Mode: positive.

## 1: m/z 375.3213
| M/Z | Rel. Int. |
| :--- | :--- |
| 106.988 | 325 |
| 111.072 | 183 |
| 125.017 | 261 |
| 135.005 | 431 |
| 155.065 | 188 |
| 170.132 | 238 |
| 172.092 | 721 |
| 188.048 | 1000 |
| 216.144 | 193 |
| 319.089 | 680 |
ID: No annotation. RT 17.9 min.

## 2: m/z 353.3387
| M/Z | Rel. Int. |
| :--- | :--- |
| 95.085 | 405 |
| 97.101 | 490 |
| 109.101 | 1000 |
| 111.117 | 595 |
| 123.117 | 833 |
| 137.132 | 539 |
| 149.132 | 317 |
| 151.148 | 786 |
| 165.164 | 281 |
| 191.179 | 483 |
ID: By mass alone: 151.148 C11H19+, 149.132 C11H17+, 137.132 C10H17+, 123.117 C9H15+, 111.117 C8H15+, 109.101 C8H13+, 97.101 C7H13+, 95.085 C7H11+. RT 23.6 min.

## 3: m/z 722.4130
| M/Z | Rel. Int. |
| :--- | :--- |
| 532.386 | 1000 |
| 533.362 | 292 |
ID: [M+Na]+ of C42H57N3O6; best candidate, uncertain: Antioxidant TH-1790, Cc1cc(C(C)(C)C)c(O)c(C)c1Cn1c(=O)n(Cc2c(C)cc(C(C)(C)C)c(O)c2C)c(=O)n(Cc2c(C)cc(C(C)(C)C)c(O)c2C)c1=O. Likely class: Benzene and substituted derivatives. A better scan would help confirm this. RT 30.0 min.
Ranked candidates for C42H57N3O6 [M+Na]+: Antioxidant TH-1790, Cc1cc(C(C)(C)C)c(O)c(C)c1Cn1c(=O)n(Cc2c(C)cc(C(C)(C)C)c(O)c2C)c(=O)n(Cc2c(C)cc(C(C)(C)C)c(O)c2C)c1=O 0.53; CCc1cc(Cn2c(=O)n(Cc3cc(CC)c(O)c(C(C)(C)C)c3)c(=O)n(Cc3cc(CC)c(O)c(C(C)(C)C)c3)c2=O)cc(C(C)(C)C)c1O 0.03; CC(C)c1cc(Cn2c(=O)n(Cc3cc(C(C)C)c(O)c(C(C)C)c3)c(=O)n(Cc3cc(C(C)C)c(O)c(C(C)C)c3)c2=O)cc(C(C)C)c1O 0.03; not listed 0.41
Fragment ions: 532.386 C32H51N3NaO2+

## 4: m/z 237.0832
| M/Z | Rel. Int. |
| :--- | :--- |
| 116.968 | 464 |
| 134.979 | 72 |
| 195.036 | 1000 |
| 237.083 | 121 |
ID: Likely calcium adduct ion: CaC8H21O3S+. RT 36.2 min.

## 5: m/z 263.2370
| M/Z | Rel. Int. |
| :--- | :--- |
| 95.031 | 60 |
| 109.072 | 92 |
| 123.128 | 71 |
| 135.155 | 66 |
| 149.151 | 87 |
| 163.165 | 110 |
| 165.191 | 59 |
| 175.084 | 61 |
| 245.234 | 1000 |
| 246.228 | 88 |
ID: Composition C18H31O+; not identified further. A better scan would help confirm this. Much of the strong signal is not assigned to this ion. RT 34.5 min.

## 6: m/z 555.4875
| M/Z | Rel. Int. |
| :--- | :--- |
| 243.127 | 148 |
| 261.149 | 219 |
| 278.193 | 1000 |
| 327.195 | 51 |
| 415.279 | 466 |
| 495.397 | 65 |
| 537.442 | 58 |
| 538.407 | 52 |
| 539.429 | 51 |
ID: Best ion formula, uncertain: C36H63N2O2+. This ion alone may not settle the call. Much of the strong signal is not assigned to this ion. RT 18.0 min.

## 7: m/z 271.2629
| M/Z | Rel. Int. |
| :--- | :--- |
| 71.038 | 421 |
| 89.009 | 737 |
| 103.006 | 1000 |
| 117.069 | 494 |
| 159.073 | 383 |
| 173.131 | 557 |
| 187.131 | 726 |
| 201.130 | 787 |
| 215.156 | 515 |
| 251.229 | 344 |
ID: Composition C17H35O2+; not identified further. A better scan would help confirm this. Much of the strong signal is not assigned to this ion. RT 36.0 min.

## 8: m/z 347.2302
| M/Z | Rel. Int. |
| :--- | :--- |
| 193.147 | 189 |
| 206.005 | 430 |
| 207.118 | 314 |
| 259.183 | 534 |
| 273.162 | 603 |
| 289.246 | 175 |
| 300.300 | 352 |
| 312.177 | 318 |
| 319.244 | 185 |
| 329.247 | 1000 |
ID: Composition C18H32N2NaO3+; not identified further. A better scan would help confirm this. RT 16.1 min.

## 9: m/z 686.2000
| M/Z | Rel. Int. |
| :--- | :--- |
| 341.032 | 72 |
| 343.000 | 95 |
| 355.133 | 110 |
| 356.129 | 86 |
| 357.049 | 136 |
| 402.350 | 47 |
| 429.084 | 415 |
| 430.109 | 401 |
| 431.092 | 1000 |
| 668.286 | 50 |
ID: Likely siloxane background ion. A better scan would help confirm this. RT 29.5 min.

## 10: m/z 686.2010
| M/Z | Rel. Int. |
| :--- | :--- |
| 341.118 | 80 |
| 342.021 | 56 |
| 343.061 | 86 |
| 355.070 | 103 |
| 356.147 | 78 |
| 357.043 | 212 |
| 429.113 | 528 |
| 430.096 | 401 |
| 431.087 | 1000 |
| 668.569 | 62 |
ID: Likely siloxane background ion. A better scan would help confirm this. RT 28.4 min.

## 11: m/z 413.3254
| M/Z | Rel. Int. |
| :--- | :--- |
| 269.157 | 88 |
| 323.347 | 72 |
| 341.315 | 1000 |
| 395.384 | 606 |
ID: Best ion formula, uncertain: C24H45O5+. A better scan would help confirm this. Much of the strong signal is not assigned to this ion. RT 17.2 min.

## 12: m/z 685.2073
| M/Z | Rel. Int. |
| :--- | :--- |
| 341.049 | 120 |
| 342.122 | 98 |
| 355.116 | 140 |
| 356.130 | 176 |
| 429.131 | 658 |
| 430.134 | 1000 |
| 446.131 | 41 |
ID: Likely siloxane background ion. A better scan would help confirm this. RT 20.2 min.

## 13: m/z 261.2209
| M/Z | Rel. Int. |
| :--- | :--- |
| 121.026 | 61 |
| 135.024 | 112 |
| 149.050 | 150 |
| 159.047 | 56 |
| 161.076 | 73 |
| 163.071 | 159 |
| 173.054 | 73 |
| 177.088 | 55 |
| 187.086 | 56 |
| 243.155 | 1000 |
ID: Composition C18H29O+; not identified further. A better scan would help confirm this. Much of the strong signal is not assigned to this ion. RT 17.9 min.

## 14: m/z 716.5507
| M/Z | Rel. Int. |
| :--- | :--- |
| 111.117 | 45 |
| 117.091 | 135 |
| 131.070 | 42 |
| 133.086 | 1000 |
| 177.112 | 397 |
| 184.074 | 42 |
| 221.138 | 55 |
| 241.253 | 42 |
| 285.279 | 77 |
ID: Tentatively CCCCCCCCCCCCCCOCCOCCOCCOCCOCCOCCOCCOCCOCCOCCOCCO or a related isomer (C36H74O12, [M+NH4]+). Likely class: Organooxygen compounds. RT 21.8 min.
Ranked candidates for C36H74O12 [M+NH4]+: CCCCCCCCCCCCCCOCCOCCOCCOCCOCCOCCOCCOCCOCCOCCOCCO 0.51; not listed 0.49
Fragment ions: 285.279 C18H37O2+; 241.253 C16H33O+; 221.138 C10H21O5+; 177.112 C8H17O4+; 133.086 C6H13O3+; 131.070 C6H11O3+; 117.091 C6H13O2+; 111.117 C8H15+

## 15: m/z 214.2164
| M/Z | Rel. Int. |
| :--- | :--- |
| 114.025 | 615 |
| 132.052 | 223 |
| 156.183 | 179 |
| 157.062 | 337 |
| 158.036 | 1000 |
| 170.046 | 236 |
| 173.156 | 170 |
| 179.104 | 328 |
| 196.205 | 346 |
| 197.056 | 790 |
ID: Losses from the precursor: H2O to 196.205. RT 16.8 min.

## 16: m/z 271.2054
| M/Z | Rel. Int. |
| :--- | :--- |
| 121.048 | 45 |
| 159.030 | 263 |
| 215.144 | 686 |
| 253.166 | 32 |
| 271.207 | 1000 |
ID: Best ion formula, uncertain: C19H27O+. RT 37.2 min.
Fragment ions: 271.207 C19H27O+ precursor; 215.144 C15H19O+

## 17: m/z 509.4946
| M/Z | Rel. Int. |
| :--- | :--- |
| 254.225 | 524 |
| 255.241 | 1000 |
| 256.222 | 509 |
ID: Best ion formula, uncertain: C32H63N2O2+. The selected precursor is its M+2 isotope peak. RT 19.4 min.

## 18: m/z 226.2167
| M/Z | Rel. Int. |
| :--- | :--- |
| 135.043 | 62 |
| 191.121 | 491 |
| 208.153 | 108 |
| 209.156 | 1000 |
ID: Composition C14H28NO+; not identified further. A better scan would help confirm this. Much of the strong signal is not assigned to this ion. RT 33.0 min.

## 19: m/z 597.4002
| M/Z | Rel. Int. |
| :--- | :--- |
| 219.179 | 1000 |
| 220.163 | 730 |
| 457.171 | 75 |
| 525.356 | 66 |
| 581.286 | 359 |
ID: Best ion formula, uncertain: C34H53N4O5+. This ion alone may not settle the call. Much of the strong signal is not assigned to this ion. RT 25.4 min.

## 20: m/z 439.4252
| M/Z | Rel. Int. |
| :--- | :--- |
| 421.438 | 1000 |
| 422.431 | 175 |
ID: Composition C27H55N2O2+; not identified further. A better scan would help confirm this. Much of the strong signal is not assigned to this ion. RT 28.8 min.

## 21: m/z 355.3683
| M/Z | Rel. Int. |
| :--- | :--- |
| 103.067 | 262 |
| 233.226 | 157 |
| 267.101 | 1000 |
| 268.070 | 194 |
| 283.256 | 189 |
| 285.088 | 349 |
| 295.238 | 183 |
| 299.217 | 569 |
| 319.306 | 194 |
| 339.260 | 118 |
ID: Likely siloxane background ion. A better scan would help confirm this. RT 31.0 min.

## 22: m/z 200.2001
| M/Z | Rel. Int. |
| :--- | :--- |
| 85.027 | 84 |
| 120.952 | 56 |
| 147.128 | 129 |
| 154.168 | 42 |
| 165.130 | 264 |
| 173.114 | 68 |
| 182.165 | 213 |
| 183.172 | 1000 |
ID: Best ion formula, uncertain: C12H26NO+. A better scan would help confirm this. RT 18.3 min.

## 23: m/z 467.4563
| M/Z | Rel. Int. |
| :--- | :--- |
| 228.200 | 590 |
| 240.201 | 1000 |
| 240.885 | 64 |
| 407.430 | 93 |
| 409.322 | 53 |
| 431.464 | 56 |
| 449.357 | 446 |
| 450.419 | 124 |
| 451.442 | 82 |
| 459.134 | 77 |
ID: Best ion formula, uncertain: C29H59N2O2+. A better scan would help confirm this. Much of the strong signal is not assigned to this ion. RT 17.7 min.

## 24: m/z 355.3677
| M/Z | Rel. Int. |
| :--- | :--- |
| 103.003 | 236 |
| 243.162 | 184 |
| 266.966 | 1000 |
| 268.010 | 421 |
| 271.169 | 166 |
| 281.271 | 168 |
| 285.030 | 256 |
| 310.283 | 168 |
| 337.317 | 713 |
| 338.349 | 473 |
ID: Likely siloxane background ion. A better scan would help confirm this. RT 29.9 min.

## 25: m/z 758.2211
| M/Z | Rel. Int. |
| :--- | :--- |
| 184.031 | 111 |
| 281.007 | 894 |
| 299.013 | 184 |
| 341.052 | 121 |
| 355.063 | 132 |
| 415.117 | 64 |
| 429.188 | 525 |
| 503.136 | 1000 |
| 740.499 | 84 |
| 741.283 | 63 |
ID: Likely siloxane background ion. A better scan would help confirm this. RT 28.4 min.

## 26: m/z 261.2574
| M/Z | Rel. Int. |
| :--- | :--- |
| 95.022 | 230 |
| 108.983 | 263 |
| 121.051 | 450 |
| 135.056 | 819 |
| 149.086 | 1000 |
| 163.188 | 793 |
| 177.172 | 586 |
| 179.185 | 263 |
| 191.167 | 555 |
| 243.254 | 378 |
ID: Composition C19H33+; not identified further. A better scan would help confirm this. Much of the strong signal is not assigned to this ion. RT 27.0 min.

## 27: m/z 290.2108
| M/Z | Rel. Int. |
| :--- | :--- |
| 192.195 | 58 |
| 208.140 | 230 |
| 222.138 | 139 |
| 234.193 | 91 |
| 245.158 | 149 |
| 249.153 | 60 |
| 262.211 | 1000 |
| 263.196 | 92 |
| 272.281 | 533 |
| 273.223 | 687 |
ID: Best ion formula, uncertain: C18H28NO2+. Much of the strong signal is not assigned to this ion. RT 16.1 min.

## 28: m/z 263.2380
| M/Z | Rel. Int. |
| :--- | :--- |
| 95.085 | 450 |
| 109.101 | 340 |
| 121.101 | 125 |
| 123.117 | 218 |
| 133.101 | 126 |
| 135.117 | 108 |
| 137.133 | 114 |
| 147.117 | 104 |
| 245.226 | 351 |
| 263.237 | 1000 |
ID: Composition C18H31O+; not identified further. Likely class: Fatty Acyls. RT 24.7 min.
Fragment ions: 263.237 C18H31O+ precursor; 245.226 C18H29+; 147.117 C11H15+; 137.133 C10H17+; 135.117 C10H15+; 133.101 C10H13+; 123.117 C9H15+; 121.101 C9H13+; 109.101 C8H13+; 95.085 C7H11+

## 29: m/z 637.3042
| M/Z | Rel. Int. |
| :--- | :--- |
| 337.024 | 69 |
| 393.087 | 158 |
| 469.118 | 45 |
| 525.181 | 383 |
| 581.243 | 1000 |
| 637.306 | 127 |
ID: Losses from the precursor: C4H8 to 581.243. Formula candidates: C27H50NaO15+ (score 0.48, explains 100%). RT 22.4 min.

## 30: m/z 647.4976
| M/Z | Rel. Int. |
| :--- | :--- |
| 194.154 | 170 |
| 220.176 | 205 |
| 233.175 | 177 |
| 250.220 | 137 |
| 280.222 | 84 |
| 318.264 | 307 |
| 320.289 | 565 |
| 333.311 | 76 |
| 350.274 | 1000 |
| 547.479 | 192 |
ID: Best ion formula, uncertain: C36H68N2NaO6+. A better scan would help confirm this. RT 18.5 min.

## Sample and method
Sample origin: Homo sapiens
Instrument: LTQ Orbitrap Velos
Material: Calu-3 2B4 cells
Treatment: MERS-CoV delta16 mutant infection
Time: 12 hours
Method: lipidomics, positive mode
Study: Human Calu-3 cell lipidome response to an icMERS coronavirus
